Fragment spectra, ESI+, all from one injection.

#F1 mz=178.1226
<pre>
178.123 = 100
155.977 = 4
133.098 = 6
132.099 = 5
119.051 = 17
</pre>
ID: Best ion formula, uncertain: C11H16NO+. Retention time: 9.8 min.

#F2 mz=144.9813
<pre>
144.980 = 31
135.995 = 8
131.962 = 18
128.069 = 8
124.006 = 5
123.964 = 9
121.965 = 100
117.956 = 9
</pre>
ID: Likely inorganic or metal-containing ion. Estimated probability 0.80. Retention time: 10.0 min.

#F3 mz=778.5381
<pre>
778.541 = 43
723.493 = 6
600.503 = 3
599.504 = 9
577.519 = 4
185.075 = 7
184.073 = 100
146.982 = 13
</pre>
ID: [M+H]+ of PC 36:6, C44H76NO8P. This scan alone may not settle the call. Estimated probability 0.92. Retention time: 10.1 min.
Peak assignments: 184.073: C5H15NO4P+; 723.493: C41H72O8P+; 778.541: C44H77NO8P+ precursor

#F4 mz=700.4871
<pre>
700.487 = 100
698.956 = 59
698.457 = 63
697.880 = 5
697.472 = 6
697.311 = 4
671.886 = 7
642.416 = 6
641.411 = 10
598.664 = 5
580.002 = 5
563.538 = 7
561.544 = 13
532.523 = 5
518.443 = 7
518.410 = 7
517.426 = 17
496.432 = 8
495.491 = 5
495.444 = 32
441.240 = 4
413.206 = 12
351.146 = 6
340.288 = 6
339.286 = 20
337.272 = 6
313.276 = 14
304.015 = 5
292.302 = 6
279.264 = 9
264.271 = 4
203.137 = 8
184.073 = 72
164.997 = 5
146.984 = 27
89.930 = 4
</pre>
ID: Best ion formula, uncertain: C36H72NNaO8P+. Class: Glycerophospholipids. Estimated probability 0.86. Retention time: 10.1 min.
Peak assignments: 146.984: C4H4O4P+; 279.264: C17H36NaO+; 313.276: C22H35N+•; 339.286: C19H40NaO3+; 413.206: C19H35NaO6P+; 495.444: C34H57NO+•; 517.426: C33H57O4+; 563.538: C35H72NaO3+; 641.411: C33H63NaO8P+; 700.487: C36H72NNaO8P+ precursor

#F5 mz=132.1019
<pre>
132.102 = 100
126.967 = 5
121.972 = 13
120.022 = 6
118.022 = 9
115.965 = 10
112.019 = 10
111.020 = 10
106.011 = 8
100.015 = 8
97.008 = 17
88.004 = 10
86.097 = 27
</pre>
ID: Ion C6H14NO2+, likely [M+H]+ of C6H13NO2; structure open. Retention time: 10.1 min.

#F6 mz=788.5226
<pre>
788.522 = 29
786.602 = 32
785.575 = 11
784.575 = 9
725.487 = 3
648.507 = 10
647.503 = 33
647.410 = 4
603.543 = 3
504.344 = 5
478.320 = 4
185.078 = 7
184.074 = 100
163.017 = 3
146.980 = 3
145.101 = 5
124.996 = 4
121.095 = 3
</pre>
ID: Best ion formula, uncertain: C45H75NO8P+. This scan alone may not settle the call. Retention time: 10.3 min.

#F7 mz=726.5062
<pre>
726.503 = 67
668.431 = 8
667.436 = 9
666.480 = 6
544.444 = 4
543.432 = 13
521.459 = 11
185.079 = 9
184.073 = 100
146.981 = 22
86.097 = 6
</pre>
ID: A weak lead: PC 32:4, C40H72NO8P, [M+H]+. This scan alone may not settle the call. Estimated probability 0.70. Retention time: 10.3 min.
Peak assignments: 86.097: C5H12N+; 184.073: C5H15NO4P+; 521.459: C36H59NO+•; 666.480: C38H69NO6P+; 726.503: C40H73NO8P+ precursor

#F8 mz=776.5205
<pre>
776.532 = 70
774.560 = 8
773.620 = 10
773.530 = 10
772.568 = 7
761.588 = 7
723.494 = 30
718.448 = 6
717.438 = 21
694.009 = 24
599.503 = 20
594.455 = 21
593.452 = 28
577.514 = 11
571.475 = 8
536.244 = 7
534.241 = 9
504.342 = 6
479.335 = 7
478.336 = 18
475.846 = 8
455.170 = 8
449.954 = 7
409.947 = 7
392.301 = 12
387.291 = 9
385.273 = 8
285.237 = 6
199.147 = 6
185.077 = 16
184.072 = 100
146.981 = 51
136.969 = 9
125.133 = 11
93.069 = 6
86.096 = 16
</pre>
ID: A weak lead: PC 36:7, C44H74NO8P, [M+H]+. Estimated probability 0.66. Retention time: 10.3 min.
Peak assignments: 86.096: C5H12N+; 93.069: C7H9+; 184.072: C5H15NO4P+; 199.147: C15H19+; 385.273: C25H37O3+; 504.342: C26H51NO6P+; 577.514: C37H69O4+; 599.503: C39H67O4+; 723.494: C41H72O8P+

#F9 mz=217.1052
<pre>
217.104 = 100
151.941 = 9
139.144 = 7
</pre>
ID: Likely inorganic or metal-containing ion. This scan alone may not settle the call. Estimated probability 0.78. Retention time: 10.4 min.

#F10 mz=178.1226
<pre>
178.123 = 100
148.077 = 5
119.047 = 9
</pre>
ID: The ion is C11H16NO+. This scan alone may not settle the call. Retention time: 10.4 min.

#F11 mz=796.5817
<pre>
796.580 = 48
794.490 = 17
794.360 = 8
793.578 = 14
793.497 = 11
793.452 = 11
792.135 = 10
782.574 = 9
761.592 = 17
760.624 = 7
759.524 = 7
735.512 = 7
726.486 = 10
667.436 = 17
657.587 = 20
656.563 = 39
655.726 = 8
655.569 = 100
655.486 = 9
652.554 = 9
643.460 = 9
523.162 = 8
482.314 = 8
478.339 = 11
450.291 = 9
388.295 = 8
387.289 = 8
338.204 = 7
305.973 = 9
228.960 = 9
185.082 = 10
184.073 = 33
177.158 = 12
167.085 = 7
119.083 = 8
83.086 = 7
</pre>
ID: Best ion formula, uncertain: C45H83NO8P+. Retention time: 10.4 min.

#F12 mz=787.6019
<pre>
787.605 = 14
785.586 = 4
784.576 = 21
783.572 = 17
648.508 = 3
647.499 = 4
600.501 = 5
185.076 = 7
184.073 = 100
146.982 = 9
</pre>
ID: The ion is C44H85NO8P+. Class: Glycerophospholipids. What was isolated is the M+1 isotope of that ion. Estimated probability 0.96. Retention time: 10.5 min.

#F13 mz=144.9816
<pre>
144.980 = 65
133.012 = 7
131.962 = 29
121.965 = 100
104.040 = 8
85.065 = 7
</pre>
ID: Likely inorganic or metal-containing ion. This scan alone may not settle the call. Estimated probability 0.78. Retention time: 10.6 min.

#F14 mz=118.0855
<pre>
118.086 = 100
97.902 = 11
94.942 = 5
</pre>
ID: The ion is C5H12NO2+. This scan alone may not settle the call. Retention time: 10.7 min.

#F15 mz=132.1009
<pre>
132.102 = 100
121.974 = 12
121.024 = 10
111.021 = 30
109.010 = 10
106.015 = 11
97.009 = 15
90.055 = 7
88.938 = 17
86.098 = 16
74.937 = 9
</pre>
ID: The ion is C6H14NO2+. This scan alone may not settle the call. Retention time: 10.7 min.

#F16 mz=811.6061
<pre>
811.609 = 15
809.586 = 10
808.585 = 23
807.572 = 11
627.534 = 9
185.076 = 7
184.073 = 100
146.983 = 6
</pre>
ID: Likely the lipid PC 38:4 (C46H84NO8P, [M+H]+). What was isolated is the M+1 isotope of that ion. Estimated probability 0.78. Retention time: 10.8 min.

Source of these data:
Source: Mus musculus
Instrument: Bruker impact HD (Q-TOF)
Time: embryonic day 15.5
Dataset: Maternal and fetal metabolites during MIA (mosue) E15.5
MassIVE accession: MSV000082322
